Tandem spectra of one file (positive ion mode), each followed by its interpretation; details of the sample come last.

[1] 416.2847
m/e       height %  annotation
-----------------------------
89.0592   73        C4H9O2+
90.0624   6
107.0697  5         C4H11O3+
133.0854  100       C6H13O3+
134.0888  12
177.1115  31        C8H17O4+
178.1152  5
327.2002  5         C14H31O8+ loss of C4H11NO
371.2262  17        C16H35O9+ loss of C2H7N
372.2286  7
-> C18H42NO9+; most likely C18H38O9 as [M+NH4]+. No structure assigned. Class: Organooxygen compounds. Confidence 0.83. RT = 3.2 min.
Structure candidates for C18H38O9 [M+NH4]+, most likely first: 3,6,9,12,15,18,21,24-octaoxahexacosan-1-ol, CCOCCOCCOCCOCCOCCOCCOCCOCCO 0.41; none of these 0.59

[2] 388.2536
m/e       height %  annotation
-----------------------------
87.0437   3
89.0592   78        C4H9O2+
107.0697  7         C4H11O3+
133.0854  100       C6H13O3+
177.1115  24        C8H17O4+
283.1744  2
327.2003  3
370.1733  5
371.2260  13        C16H35O9+ loss of NH3
388.2479  5         precursor
-> Likely Octaethylene glycol, OCCOCCOCCOCCOCCOCCOCCOCCO (C16H34O9, [M+NH4]+). Class: Organooxygen compounds. Confidence 0.89. RT = 3.2 min.
Structure candidates for C16H34O9 [M+NH4]+, most likely first: Octaethylene glycol, OCCOCCOCCOCCOCCOCCOCCOCCO 0.89; none of these 0.11

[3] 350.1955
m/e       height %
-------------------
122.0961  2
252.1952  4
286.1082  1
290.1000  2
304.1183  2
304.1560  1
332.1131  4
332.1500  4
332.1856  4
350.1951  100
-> By mass alone: 122.0961 C8H12N+. No formula scored well. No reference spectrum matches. RT = 3.2 min

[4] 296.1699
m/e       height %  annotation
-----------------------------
89.0591   39        C4H9O2+
103.0384  100       C4H7O3+ loss of C8H19NO4
131.0697  47        C6H11O3+ loss of C6H15NO4
133.0853  32        C6H13O3+ loss of C6H13NO4
147.0646  24        C6H11O4+ loss of C6H15NO3
175.0958  31        C8H15O4+ loss of C4H11NO3
177.1114  29        C8H17O4+ loss of C4H9NO3
251.1482  24        C11H23O6+ loss of CH3NO
269.1584  23        C11H25O7+ loss of HCN
279.1431  32        C12H23O7+ loss of NH3
-> [M+NH4]+ of C12H22O7; best candidate, uncertain: 1,4,7,10,13,16-hexaoxacyclooctadecan-2-one, O=C1COCCOCCOCCOCCOCCO1. Confidence 0.65. RT = 3.3 min.
Structure candidates for C12H22O7 [M+NH4]+, most likely first: 1,4,7,10,13,16-hexaoxacyclooctadecan-2-one, O=C1COCCOCCOCCOCCOCCO1 0.65; none of these 0.35

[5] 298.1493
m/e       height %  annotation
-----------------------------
103.0384  14        C4H7O3+ loss of C7H17NO5
103.0747  17        C5H11O2+ loss of C6H13NO6
117.0541  100       C5H9O3+ loss of C6H15NO5
161.0802  9         C7H13O4+ loss of C4H11NO4
223.1169  7         C9H19O6+ loss of C2H5NO2
238.1065  6
248.0910  7
252.1227  7
262.1068  6
280.1166  24
-> [M+NH4]+ of C11H20O8; best candidate, uncertain: COC(=O)COCCOCCOCCOCC(=O)O. Class: Carboxylic acids and derivatives. Confidence 0.54. RT = 3.1 min.
Structure candidates for C11H20O8 [M+NH4]+, most likely first: COC(=O)COCCOCCOCCOCC(=O)O 0.54; none of these 0.46

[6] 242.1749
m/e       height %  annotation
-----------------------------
168.0651  3
180.1740  3         C12H22N+ loss of CH2O3
182.0805  8
196.0965  7
196.1690  28        C12H22NO+ loss of CH2O2
210.0752  3
224.0908  4
224.1267  3
224.1633  1         C13H22NO2+ loss of H2O
242.1739  100       precursor
-> C13H24NO3+; most likely C13H23NO3 as [M+H]+. No structure assigned. Class: Carboxylic acids and derivatives. A better scan would help confirm this. Confidence 0.84. RT = 3.2 min

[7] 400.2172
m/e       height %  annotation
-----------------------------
103.0384  100       C4H7O3+
103.0747  13        C5H11O2+
147.0647  32        C6H11O4+
163.0961  11        C7H15O4+
191.0911  15        C8H15O5+
207.1217  12        C9H19O5+ loss of C7H15NO5
235.1165  15        C10H19O6+ loss of C6H15NO4
279.1430  22        C12H23O7+ loss of C4H11NO3
309.1527  10        C13H25O8+ loss of C3H9NO2
354.1873  11
-> C16H34NO10+; most likely C16H30O10 as [M+NH4]+. No structure assigned. Class: Carboxylic acids and derivatives. Confidence 0.89. RT = 3.1 min.
Structure candidates for C16H30O10 [M+NH4]+, most likely first: COC(=O)CCOCCOCCOCCOCCOCCOCC(=O)O 0.14; CCOC(=O)COCCOCCOCCOCCOCCOCC(=O)O (in silico) 0.11; none of these 0.75

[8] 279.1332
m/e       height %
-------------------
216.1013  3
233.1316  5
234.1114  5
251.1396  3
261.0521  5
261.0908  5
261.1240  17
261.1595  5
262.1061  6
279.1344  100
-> Best ion formula, uncertain: C14H19N2O4+. A better scan would help confirm this. RT = 3.2 min

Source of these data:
Source given for the study: environmental samples
Mass spectrometer: LTQ Orbitrap Elite
Study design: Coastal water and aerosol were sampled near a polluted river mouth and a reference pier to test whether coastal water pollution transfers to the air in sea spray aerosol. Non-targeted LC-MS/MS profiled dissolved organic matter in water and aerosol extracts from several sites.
This injection: method: LC-MS/MS positive mode, LTQ Orbitrap Elite; latitude and longitude as deposited: 32.58 N, 117.13 W; material: seawater or river water; setting: surf zone; site: Imperial Beach; extract: PPL solid-phase extraction
Data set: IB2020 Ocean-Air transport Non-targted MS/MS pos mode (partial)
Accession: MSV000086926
